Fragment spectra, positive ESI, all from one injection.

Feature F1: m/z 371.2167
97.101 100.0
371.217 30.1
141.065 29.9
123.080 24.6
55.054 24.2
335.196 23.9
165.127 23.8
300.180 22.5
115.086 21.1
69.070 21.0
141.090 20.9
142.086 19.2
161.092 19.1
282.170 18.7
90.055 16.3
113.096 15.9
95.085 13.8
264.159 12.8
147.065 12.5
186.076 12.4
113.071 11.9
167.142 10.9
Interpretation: Ranked ion formulas (unconfirmed): C18H31N2O6+ (score 0.76, explains 100%). The first would be C18H30N2O6 as [M+H]+. If C18H31N2O6+: assigned ions: 335.196 C18H27N2O4+, 300.180 C15H26NO5+, 282.170 C15H24NO4+, 264.159 C15H22NO3+, 186.076 C8H12NO4+, 167.142 C11H19O+, 165.127 C11H17O+, 161.092 C6H13N2O3+, 147.065 C6H11O4+, 142.086 C7H12NO2+, 141.090 C8H13O2+, 141.065 C6H9N2O2+, 123.080 C8H11O+, 115.086 C5H11N2O+, 113.096 C7H13O+, 113.071 C5H9N2O+, 97.101 C7H13+, 95.085 C7H11+, 90.055 C3H8NO2+, 69.070 C5H9+, 55.054 C4H7+. Neutral losses: 2 H2O to 335.196. Eluted at 8.8 min.

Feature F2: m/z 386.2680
214.107 100.0
386.267 99.9 (C24H36NO3+ (precursor))
368.257 60.8 (C24H34NO2+)
170.117 46.6 (C9H16NO2+)
173.132 30.0 (C13H17+)
196.133 23.9 (C11H18NO2+)
191.179 16.4 (C14H23+)
85.028 15.9 (C4H5O2+)
127.039 10.8 (C6H7O3+)
369.260 9.7
175.148 9.7 (C13H19+)
99.080 9.3 (C6H11O+)
199.148 9.2 (C15H19+)
95.085 9.0 (C7H11+)
196.096 8.6 (C10H14NO3+)
182.117 8.0 (C10H16NO2+)
71.085 7.9 (C5H11+)
215.110 6.4
358.273 5.9 (C23H36NO2+)
147.116 5.8 (C11H15+)
119.085 5.7 (C9H11+)
109.028 5.6 (C6H5O2+)
Interpretation: C24H36NO3+; most likely C24H35NO3 as [M+H]+. No structure assigned. Eluted at 8.8 min.

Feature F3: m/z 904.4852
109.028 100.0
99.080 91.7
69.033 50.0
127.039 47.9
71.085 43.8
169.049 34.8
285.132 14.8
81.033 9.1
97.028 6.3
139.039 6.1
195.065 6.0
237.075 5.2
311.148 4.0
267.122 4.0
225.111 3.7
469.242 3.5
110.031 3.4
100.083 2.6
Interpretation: By mass alone: 169.049 C8H9O4+, 139.039 C7H7O3+, 127.039 C6H7O3+, 109.028 C6H5O2+, 99.080 C6H11O+, 97.028 C5H5O2+, 81.033 C5H5O+, 71.085 C5H11+, 69.033 C4H5O+. Eluted at 8.8 min.

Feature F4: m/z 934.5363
99.080 100.0 (C6H11O+)
71.085 46.9 (C5H11+)
109.028 28.1 (C6H5O2+)
127.039 26.9 (C6H7O3+)
341.195 20.5 (C18H29O6+)
141.091 10.8 (C8H13O2+)
285.132 9.6 (C14H21O6+)
81.033 6.5 (C5H5O+)
169.049 5.0 (C8H9O4+)
243.122 4.9 (C12H19O5+)
225.112 4.4 (C12H17O4+)
97.028 4.2 (C5H5O2+)
100.083 2.8
74.096 2.7
85.028 2.7
383.205 2.3
Interpretation: C46H80NO18+; most likely C46H76O18 as [M+NH4]+. No structure assigned. Eluted at 8.9 min.

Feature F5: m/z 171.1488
171.149 100.0 (C9H19N2O+ (precursor))
89.071 70.2 (C3H9N2O+)
72.044 38.1 (C3H6NO+)
83.085 11.9 (C6H11+)
100.112 10.9 (C6H14N+)
130.050 7.5
84.044 4.9 (C4H6NO+)
153.091 3.9
111.044 3.5
109.101 3.2 (C8H13+)
55.054 3.1 (C4H7+)
143.085 3.0
107.085 2.9 (C8H11+)
125.060 2.7
111.080 2.3
57.070 2.2
85.028 2.2
81.070 2.1
102.018 2.0
67.054 2.0
125.096 1.9
153.054 1.7
Interpretation: Tentatively 3-Cyclohexyl-1,1-dimethylurea, CN(C)C(=O)NC1CCCCC1 (C9H18N2O, [M+H]+). Eluted at 8.9 min.
Possible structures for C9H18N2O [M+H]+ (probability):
- 3-Cyclohexyl-1,1-dimethylurea, CN(C)C(=O)NC1CCCCC1, p=0.63
- something else, p=0.37

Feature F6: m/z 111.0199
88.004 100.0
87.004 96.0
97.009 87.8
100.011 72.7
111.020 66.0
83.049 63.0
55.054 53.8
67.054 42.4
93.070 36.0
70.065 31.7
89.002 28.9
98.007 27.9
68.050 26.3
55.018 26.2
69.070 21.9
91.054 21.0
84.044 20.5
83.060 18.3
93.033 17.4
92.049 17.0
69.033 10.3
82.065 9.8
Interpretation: By mass alone: 55.018 C3H3O+. Eluted at 8.9 min.

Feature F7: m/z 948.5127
99.080 100.0 (C6H11O+)
85.028 99.7 (C4H5O2+)
109.028 63.9 (C6H5O2+)
127.039 48.8 (C6H7O3+)
71.085 48.0 (C5H11+)
211.060 22.4 (C10H11O5+)
285.133 15.8 (C14H21O6+)
864.490 15.4 (C42H74NO17+)
169.049 13.7 (C8H9O4+)
81.033 7.7 (C5H5O+)
97.028 5.9 (C5H5O2+)
71.049 5.0 (C4H7O+)
225.112 4.7 (C12H17O4+)
74.096 4.3
141.091 3.7
113.060 3.6
865.493 3.5
100.084 3.2
139.039 3.1
110.031 2.9
146.981 2.4
243.123 2.4
Interpretation: Tentative composition C46H78NO19+. Eluted at 8.9 min.

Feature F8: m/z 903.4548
109.028 100.0 (C6H5O2+)
169.049 22.7 (C8H9O4+)
99.080 22.3 (C6H11O+)
127.039 20.9 (C6H7O3+)
71.085 13.1 (C5H11+)
139.039 6.5 (C7H7O3+)
97.028 4.6 (C5H5O2+)
81.033 4.5 (C5H5O+)
110.032 3.0
Interpretation: Tentative composition C44H71O19+. This ion alone may not settle the call. Eluted at 8.9 min.

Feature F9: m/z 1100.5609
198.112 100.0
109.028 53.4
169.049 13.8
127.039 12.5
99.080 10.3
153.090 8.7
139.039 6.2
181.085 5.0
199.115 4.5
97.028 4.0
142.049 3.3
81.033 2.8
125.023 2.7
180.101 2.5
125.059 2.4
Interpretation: By mass alone: 169.049 C8H9O4+, 139.039 C7H7O3+, 127.039 C6H7O3+, 109.028 C6H5O2+, 99.080 C6H11O+. Eluted at 8.9 min.

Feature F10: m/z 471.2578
127.039 100.0 (C6H7O3+)
71.049 70.5 (C4H7O+)
71.085 34.5 (C5H11+)
99.080 34.5 (C6H11O+)
109.028 30.8 (C6H5O2+)
169.049 8.3 (C8H9O4+)
197.080 7.6 (C10H13O4+)
81.033 3.6
128.042 3.3
225.112 2.3
53.002 2.1
Interpretation: Tentative composition C24H39O9+. Eluted at 9.0 min.

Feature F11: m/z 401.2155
99.080 100.0 (C6H11O+)
127.039 100.0 (C6H7O3+)
71.085 99.1 (C5H11+)
201.163 67.3 (C15H21+)
109.028 31.9 (C6H5O2+)
103.039 31.8 (C4H7O3+)
196.097 29.0
145.101 27.2 (C11H13+)
169.049 23.8 (C8H9O4+)
105.070 20.1 (C8H9+)
81.033 17.0 (C5H5O+)
107.085 16.5 (C8H11+)
81.070 15.1 (C6H9+)
202.167 14.7
178.086 13.8
95.085 12.9 (C7H11+)
159.116 12.5 (C12H15+)
84.044 11.8
382.233 11.6
200.092 11.1
79.054 9.4 (C6H7+)
133.101 8.6 (C10H13+)
Interpretation: C20H33O8+; most likely C20H32O8 as [M+H]+. No structure assigned. Eluted at 9.0 min.

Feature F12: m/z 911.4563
911.457 100.0 (C44H72NaO18+ (precursor))
99.080 33.3 (C6H11O+)
71.085 31.9 (C5H11+)
109.028 20.0 (C6H5O2+)
127.039 17.4 (C6H7O3+)
851.435 9.7 (C42H68NaO16+)
795.373 8.3 (C38H60NaO16+)
71.049 8.1 (C4H7O+)
81.033 6.9 (C5H5O+)
97.028 5.4 (C5H5O2+)
484.212 2.7
169.049 2.5 (C8H9O4+)
412.155 2.5
735.354 2.0 (C36H56NaO14+)
852.441 2.0
841.440 1.9
823.405 1.8 (C40H64NaO16+)
100.084 1.7
502.223 1.6
796.379 1.5
197.081 1.5 (C10H13O4+)
637.280 1.4 (C30H46NaO13+)
Interpretation: C44H72NaO18+; most likely C44H72O18 as [M+Na]+. No structure assigned. Eluted at 9.0 min.

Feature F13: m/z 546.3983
177.088 100.0
207.099 32.2
223.096 30.5 (C12H15O4+)
185.080 27.0 (C9H13O4+)
179.106 17.8 (C11H15O2+)
205.085 17.7 (C12H13O3+)
279.159 16.5 (C16H23O4+)
269.102 16.2 (C13H17O6+)
195.101 15.4 (C11H15O3+)
178.092 13.7
167.070 12.2 (C9H11O3+)
139.075 11.4 (C8H11O2+)
251.164 9.2 (C15H23O3+)
149.096 8.6 (C10H13O+)
241.107 8.2 (C12H17O5+)
163.075 6.8 (C10H11O2+)
69.936 6.3
253.140 6.1
251.090 5.0 (C13H15O5+)
325.163 4.7
57.070 4.6 (C4H9+)
249.075 4.5 (C13H13O5+)
Interpretation: Tentative composition C29H56NO8+. Eluted at 9.0 min.

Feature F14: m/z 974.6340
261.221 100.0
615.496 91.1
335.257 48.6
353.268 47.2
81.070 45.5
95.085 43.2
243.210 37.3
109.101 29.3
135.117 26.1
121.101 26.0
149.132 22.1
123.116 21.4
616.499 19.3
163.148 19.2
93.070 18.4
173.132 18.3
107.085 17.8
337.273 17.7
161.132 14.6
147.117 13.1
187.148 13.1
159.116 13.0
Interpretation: By mass alone: 173.132 C13H17+, 163.148 C12H19+, 161.132 C12H17+, 159.116 C12H15+, 149.132 C11H17+, 147.117 C11H15+, 135.117 C10H15+, 123.116 C9H15+, 121.101 C9H13+, 109.101 C8H13+, 107.085 C8H11+, 95.085 C7H11+, 93.070 C7H9+, 81.070 C6H9+. Eluted at 9.0 min.

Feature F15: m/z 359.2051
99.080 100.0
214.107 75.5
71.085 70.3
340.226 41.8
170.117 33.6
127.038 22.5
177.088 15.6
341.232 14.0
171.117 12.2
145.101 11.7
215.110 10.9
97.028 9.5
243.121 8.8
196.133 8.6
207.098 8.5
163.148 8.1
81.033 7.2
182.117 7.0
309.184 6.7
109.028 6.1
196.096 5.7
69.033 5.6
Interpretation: By mass alone: 171.117 C13H15+, 170.117 C9H16NO2+, 163.148 C12H19+, 145.101 C11H13+, 127.038 C6H7O3+, 109.028 C6H5O2+, 99.080 C6H11O+, 97.028 C5H5O2+, 81.033 C5H5O+, 71.085 C5H11+, 69.033 C4H5O+. Eluted at 9.0 min.

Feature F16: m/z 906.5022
109.028 100.0 (C6H5O2+)
99.080 91.1 (C6H11O+)
71.085 41.9 (C5H11+)
127.039 38.2 (C6H7O3+)
169.049 31.9 (C8H9O4+)
285.132 14.3 (C14H21O6+)
81.033 8.5 (C5H5O+)
71.049 6.2 (C4H7O+)
97.028 6.1 (C5H5O2+)
139.039 5.8 (C7H7O3+)
225.112 4.0 (C12H17O4+)
110.031 3.1
267.122 2.7
100.083 2.6
197.080 2.4
471.257 2.2
127.111 2.1
Interpretation: Tentative composition C44H76NO18+. Eluted at 9.0 min.

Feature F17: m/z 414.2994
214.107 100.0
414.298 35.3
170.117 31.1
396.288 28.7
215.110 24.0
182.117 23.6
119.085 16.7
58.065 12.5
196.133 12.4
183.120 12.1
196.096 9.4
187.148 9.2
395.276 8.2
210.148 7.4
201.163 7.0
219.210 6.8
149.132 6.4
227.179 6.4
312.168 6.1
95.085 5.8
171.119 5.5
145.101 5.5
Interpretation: C26H40NO3+; most likely C26H39NO3 as [M+H]+. No structure assigned. Eluted at 9.0 min.

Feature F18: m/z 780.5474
146.981 100.0 (C2H5NaO4P+)
86.096 43.7 (C5H12N+)
597.483 27.3
780.548 17.9 (C42H80NNaO8P+ (precursor))
721.474 17.1 (C39H71NaO8P+)
81.070 10.4 (C6H9+)
575.501 9.9
95.085 9.8 (C7H11+)
67.054 6.8 (C5H7+)
598.486 6.4
57.070 6.1 (C4H9+)
71.085 5.7 (C5H11+)
109.101 5.4 (C8H13+)
188.008 5.0 (C4H8NNaO4P+)
722.478 4.9
184.073 4.3
71.073 4.1
83.085 4.0
69.070 3.6
85.101 3.5
123.116 2.9
576.504 2.4
Interpretation: C42H80NNaO8P+; most likely C42H80NO8P as [M+Na]+. No structure assigned. Class: Glycerophospholipids. Eluted at 9.0 min.

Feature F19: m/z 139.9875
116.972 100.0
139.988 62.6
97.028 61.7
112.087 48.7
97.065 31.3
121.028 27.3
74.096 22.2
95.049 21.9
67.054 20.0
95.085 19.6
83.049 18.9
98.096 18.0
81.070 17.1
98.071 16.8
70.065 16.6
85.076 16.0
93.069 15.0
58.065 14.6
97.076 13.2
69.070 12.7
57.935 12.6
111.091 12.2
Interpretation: Reads as inorganic or metal-containing ion. A better scan would help confirm this. Eluted at 9.0 min.

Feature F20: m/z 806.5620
146.981 100.0 (C2H5NaO4P+)
86.096 43.5 (C5H12N+)
623.498 30.4
806.563 20.9 (C44H82NNaO8P+ (precursor))
747.490 19.6 (C41H73NaO8P+)
81.070 10.4 (C6H9+)
95.085 10.0 (C7H11+)
601.517 8.8
624.502 8.5
67.054 8.0 (C5H7+)
748.492 6.2
69.070 5.3 (C5H9+)
188.008 5.0 (C4H8NNaO4P+)
109.101 4.9 (C8H13+)
83.085 4.9 (C6H11+)
71.073 4.3
121.101 3.8
93.070 3.3
135.116 3.1
97.101 2.9
602.520 2.6
123.116 2.4
Interpretation: C44H82NNaO8P+; most likely C44H82NO8P as [M+Na]+. No structure assigned. Class: Glycerophospholipids. Eluted at 9.1 min.

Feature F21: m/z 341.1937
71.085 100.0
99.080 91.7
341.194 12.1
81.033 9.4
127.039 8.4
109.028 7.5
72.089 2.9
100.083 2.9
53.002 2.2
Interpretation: Ranked ion formulas (unconfirmed): C18H29O6+ (score 0.41, explains 91%). By mass alone: 127.039 C6H7O3+, 109.028 C6H5O2+, 99.080 C6H11O+, 81.033 C5H5O+, 71.085 C5H11+. Eluted at 9.1 min.

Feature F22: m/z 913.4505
913.452 100.0 (C44H74KO17+ (precursor))
484.213 11.6
412.156 11.1
502.223 7.8
841.439 6.5
99.080 6.5 (C6H11O+)
71.085 5.6 (C5H11+)
501.215 5.1 (C20H37O14+)
109.028 5.1 (C6H5O2+)
525.239 5.0 (C19H41O16+)
485.217 4.0
842.443 3.8 (C41H71KO15+•)
430.166 3.5
410.139 3.3 (C16H26O12+•)
413.158 3.3
575.502 3.2 (C37H67O4+)
127.039 3.1 (C6H7O3+)
697.311 2.4
869.472 2.2
465.132 2.2 (C29H21O6+)
503.227 2.1
95.085 2.0 (C7H11+)
Interpretation: Tentative composition C44H74KO17+. This ion alone may not settle the call. Eluted at 9.1 min.

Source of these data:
Sample origin: Alternaria
Mass spectrometer: Q Exactive
Extract: ethyl acetate
Time: 3 weeks
Material: fungal culture extract
Method: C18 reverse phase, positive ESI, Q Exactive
Dataset: Chemical and Genetic Fungal Diversity
